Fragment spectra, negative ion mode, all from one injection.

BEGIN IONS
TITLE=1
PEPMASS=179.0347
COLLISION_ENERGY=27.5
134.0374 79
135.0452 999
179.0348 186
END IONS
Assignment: Likely Caffeic acid, O=C(O)C=Cc1ccc(O)c(O)c1 (C9H8O4, [M-H]-). Confidence 0.87.
Peak assignments: 135.0452 C8H7O2- (CO2 lost); 179.0348 C9H7O4- precursor
Ranked candidates for C9H8O4 [M-H]-: Caffeic acid, O=C(O)C=Cc1ccc(O)c(O)c1 0.87; other 0.13

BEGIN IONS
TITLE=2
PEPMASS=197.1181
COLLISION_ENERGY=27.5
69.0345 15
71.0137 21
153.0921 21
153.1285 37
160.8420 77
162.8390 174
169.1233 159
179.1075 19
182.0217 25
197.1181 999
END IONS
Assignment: Ion formula C11H17O3-; adduct and structure open.

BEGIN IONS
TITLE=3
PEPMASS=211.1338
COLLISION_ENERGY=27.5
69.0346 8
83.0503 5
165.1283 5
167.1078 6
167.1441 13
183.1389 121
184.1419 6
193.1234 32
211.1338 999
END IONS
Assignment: Probably FA 12:2;O, C12H20O3, as [M-H]-. Confidence 0.77.
Peak assignments: 69.0346 C4H5O-; 83.0503 C5H7O-; 165.1283 C11H17O- (CH2O2 lost); 167.1078 C10H15O2- (C2H4O lost); 167.1441 C11H19O- (CO2 lost); 183.1389 C11H19O2- (CO lost); 193.1234 C12H17O2- (H2O lost); 211.1338 C12H19O3- precursor

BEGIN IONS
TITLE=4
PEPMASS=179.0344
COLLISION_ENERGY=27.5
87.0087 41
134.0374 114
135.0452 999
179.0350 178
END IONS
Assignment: Likely Caffeic acid, O=C(O)C=Cc1ccc(O)c(O)c1 (C9H8O4, [M-H]-). Confidence 0.87.
Peak assignments: 87.0087 C3H3O3- (C6H4O lost); 134.0374 C8H6O2-•; 135.0452 C8H7O2- (CO2 lost); 179.0350 C9H7O4- precursor
Ranked candidates for C9H8O4 [M-H]-: Caffeic acid, O=C(O)C=Cc1ccc(O)c(O)c1 0.87; other 0.13

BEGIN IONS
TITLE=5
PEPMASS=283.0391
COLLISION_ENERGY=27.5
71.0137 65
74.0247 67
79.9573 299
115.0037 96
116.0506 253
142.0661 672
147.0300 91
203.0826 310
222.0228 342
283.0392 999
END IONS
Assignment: Tentatively 2-amino-3-(1-sulfoindol-3-yl)propanoic acid, NC(Cc1cn(S(=O)(=O)O)c2ccccc12)C(=O)O (C11H12N2O5S, [M-H]-). Confidence 0.66.
Peak assignments: 71.0137 C3H3O2-; 74.0247 C2H4NO2-; 115.0037 C4H3O4-; 116.0506 C8H6N-; 142.0661 C10H8N-; 147.0300 C5H7O5-; 203.0826 C11H11N2O2- (SO3 lost); 222.0228 C10H8NO3S- (CH3NO2 lost); 283.0392 C11H11N2O5S- precursor
Ranked candidates for C11H12N2O5S [M-H]-: 2-amino-3-(1-sulfoindol-3-yl)propanoic acid, NC(Cc1cn(S(=O)(=O)O)c2ccccc12)C(=O)O 0.66; 2-amino-3-(2-sulfo-1H-indol-3-yl)propanoic acid, NC(Cc1c(S(=O)(=O)O)[nH]c2ccccc12)C(=O)O 0.05; other 0.29

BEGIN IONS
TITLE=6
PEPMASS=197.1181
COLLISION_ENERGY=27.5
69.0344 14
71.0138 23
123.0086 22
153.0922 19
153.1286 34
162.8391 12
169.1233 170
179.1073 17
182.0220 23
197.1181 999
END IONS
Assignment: Tentatively the lipid FA 11:2;O (C11H18O3, [M-H]-). Confidence 0.56.
Peak assignments: 69.0344 C4H5O-; 71.0138 C3H3O2-; 153.0922 C9H13O2- (C2H4O lost); 153.1286 C10H17O- (CO2 lost); 169.1233 C10H17O2- (CO lost); 179.1073 C11H15O2- (H2O lost); 197.1181 C11H17O3- precursor

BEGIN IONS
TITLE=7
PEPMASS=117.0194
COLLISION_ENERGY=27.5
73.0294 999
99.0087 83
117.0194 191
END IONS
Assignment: Likely Succinic acid, O=C(O)CCC(=O)O (C4H6O4, [M-H]-). Confidence 0.73.
Peak assignments: 73.0294 C3H5O2- (CO2 lost); 99.0087 C4H3O3- (H2O lost); 117.0194 C4H5O4- precursor
Ranked candidates for C4H6O4 [M-H]-: Succinic acid, O=C(O)CCC(=O)O 0.73; other 0.27

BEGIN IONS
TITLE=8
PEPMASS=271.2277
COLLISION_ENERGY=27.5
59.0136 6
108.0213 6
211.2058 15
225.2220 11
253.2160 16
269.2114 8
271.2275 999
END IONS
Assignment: Tentative composition C16H31O3-. This spectrum alone may not be enough to confirm it.

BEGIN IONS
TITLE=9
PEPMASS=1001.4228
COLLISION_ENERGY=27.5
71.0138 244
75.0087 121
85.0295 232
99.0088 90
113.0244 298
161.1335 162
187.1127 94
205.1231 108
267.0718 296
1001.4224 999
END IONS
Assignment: Tentative composition C47H69O23-. Confidence 0.76.
Peak assignments: 71.0138 C3H3O2-; 75.0087 C2H3O3-; 85.0295 C4H5O2-; 99.0088 C4H3O3-; 113.0244 C5H5O3-; 161.1335 C12H17-; 187.1127 C13H15O-; 205.1231 C13H17O2-; 267.0718 C9H15O9-; 1001.4224 C47H69O23- precursor

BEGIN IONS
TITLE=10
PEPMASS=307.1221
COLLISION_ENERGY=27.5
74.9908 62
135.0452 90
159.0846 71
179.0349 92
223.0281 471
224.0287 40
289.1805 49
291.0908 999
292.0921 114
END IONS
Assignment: Ranked ion formulas (unconfirmed): C13H23O6S-, score 0.64; C16H20ClN2O2-, score 0.35. The first would be C13H24O6S as [M-H]-. Under C13H23O6S-: assigned ions: 291.0908 C12H19O6S-, 223.0281 C7H11O6S-, 159.0846 C8H15OS-, 135.0452 C8H7O2-, 74.9908 C2H3OS-. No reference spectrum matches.

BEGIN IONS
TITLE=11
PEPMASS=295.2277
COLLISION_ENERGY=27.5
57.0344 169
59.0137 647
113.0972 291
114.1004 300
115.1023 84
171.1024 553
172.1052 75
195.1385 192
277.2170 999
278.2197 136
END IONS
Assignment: Precursor loses H2O to 277.2170. Small ions: 113.0972 C7H13O-, 59.0137 C2H3O2-, 57.0344 C3H5O-. No confident formula. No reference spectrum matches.

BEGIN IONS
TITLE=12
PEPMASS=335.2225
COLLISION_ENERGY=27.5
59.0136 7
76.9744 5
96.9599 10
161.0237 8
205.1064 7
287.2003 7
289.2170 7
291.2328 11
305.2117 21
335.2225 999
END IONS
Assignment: Ion formula C20H31O4-; adduct and structure open.

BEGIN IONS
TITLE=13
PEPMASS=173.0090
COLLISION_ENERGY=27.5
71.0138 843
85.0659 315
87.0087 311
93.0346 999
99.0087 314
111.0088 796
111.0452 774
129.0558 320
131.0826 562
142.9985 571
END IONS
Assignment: Ion formula C6H5O6-; adduct and structure open. Confidence 0.91.
Peak assignments: 71.0138 C3H3O2-; 87.0087 C3H3O3- (C3H2O3 lost); 99.0087 C4H3O3- (C2H2O3 lost); 111.0088 C5H3O3- (CH2O3 lost); 142.9985 C5H3O5- (CH2O lost)

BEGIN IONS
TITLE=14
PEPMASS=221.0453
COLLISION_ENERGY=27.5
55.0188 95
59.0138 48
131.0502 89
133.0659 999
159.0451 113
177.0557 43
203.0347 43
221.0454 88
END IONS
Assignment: Likely 2-Succinylbenzoate, O=C(O)CCC(=O)c1ccccc1C(=O)O (C11H10O5, [M-H]-). Confidence 0.74.
Peak assignments: 55.0188 C3H3O-; 59.0138 C2H3O2- acetate or sugar cross-ring ion; 131.0502 C9H7O- (C2H2O4 lost); 133.0659 C9H9O- (C2O4 lost); 159.0451 C10H7O2- (CH2O3 lost); 177.0557 C10H9O3- (CO2 lost); 203.0347 C11H7O4- (H2O lost); 221.0454 C11H9O5- precursor
Ranked candidates for C11H10O5 [M-H]-: 2-Succinylbenzoate, O=C(O)CCC(=O)c1ccccc1C(=O)O 0.74; other 0.26

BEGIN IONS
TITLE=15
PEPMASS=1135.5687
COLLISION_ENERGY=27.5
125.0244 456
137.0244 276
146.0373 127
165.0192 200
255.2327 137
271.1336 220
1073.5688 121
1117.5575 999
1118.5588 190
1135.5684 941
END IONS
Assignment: Precursor loses H2O to 1117.5575. Small ions: 165.0192 C8H5O4-, 125.0244 C6H5O3-. No confident formula. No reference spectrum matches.

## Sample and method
Source given for the study: Coffea arabica
MS platform: Q Exactive
Data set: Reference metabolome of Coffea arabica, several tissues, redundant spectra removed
